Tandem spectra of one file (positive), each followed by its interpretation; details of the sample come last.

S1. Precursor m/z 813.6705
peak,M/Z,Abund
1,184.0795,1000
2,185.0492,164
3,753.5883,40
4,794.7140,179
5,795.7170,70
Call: Tentative composition C47H92N2O6P+. What was isolated is the M+2 isotope of that ion. Retention 22.0 min.

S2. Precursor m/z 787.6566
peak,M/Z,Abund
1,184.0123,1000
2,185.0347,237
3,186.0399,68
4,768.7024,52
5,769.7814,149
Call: Tentatively the lipid SM 40:2;O2 (C45H89N2O6P, [M+H]+). What was isolated is the M+2 isotope of that ion. Estimated probability 0.53. Retention 22.1 min.

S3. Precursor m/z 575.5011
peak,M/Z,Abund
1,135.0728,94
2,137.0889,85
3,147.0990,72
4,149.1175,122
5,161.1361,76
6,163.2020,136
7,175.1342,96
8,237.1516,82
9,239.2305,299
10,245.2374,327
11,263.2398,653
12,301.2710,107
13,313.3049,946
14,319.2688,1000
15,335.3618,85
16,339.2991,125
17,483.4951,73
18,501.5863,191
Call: Tentative composition C37H67O4+. Much of the strong signal is not assigned to this ion. Retention 22.2 min.

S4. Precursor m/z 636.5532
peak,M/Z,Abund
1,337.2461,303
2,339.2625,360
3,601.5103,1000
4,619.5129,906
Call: Tentative composition C39H74NO5+. This scan alone may not settle the call. Retention 22.3 min.

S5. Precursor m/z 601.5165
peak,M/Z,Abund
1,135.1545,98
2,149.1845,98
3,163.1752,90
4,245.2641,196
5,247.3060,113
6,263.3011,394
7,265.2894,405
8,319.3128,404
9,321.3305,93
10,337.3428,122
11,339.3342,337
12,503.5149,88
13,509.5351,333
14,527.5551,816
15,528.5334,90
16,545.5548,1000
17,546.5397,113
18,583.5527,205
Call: Tentative composition C39H69O4+. This scan alone may not settle the call. Much of the strong signal is not assigned to this ion. Retention 22.3 min.

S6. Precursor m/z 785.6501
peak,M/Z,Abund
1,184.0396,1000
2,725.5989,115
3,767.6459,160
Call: Tentative composition C45H90N2O6P+. This scan alone may not settle the call. Estimated probability 0.74. Retention 22.3 min.
Fragment ions: 184.0396 = C11H6NO2+

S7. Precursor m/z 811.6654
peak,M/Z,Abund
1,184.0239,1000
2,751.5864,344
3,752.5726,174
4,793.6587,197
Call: Tentative composition C47H92N2O6P+. This scan alone may not settle the call. Retention 22.5 min.

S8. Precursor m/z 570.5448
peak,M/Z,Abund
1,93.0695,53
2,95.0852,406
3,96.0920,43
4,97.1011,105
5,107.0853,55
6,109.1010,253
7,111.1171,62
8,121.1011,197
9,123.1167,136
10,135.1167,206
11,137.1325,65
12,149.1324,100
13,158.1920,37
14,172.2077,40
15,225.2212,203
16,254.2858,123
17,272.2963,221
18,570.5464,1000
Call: Tentative composition C35H72NO4+. This scan alone may not settle the call. Estimated probability 0.75. Retention 22.5 min.
Fragment ions: 570.5464 = precursor; 225.2212 = C15H29O+; 149.1324 = C11H17+; 137.1325 = C10H17+; 135.1167 = C10H15+; 123.1167 = C9H15+; 121.1011 = C9H13+; 111.1171 = C8H15+; 109.1010 = C8H13+; 107.0853 = C8H11+; 97.1011 = C7H13+; 95.0852 = C7H11+; 93.0695 = C7H9+

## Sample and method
MS platform: LTQ Velos ETD
Study design: Plasma lipidomics (LC-MS/MS) of people in a rare undiagnosed disease network, their relatives and a reference population without known metabolic disease. The design supports comparing patient and family samples against reference individuals, with blanks and NIST plasma QCs monitoring data quality.
Run type: pooled QC
Method: LC-MS/MS lipidomics positive mode
Project: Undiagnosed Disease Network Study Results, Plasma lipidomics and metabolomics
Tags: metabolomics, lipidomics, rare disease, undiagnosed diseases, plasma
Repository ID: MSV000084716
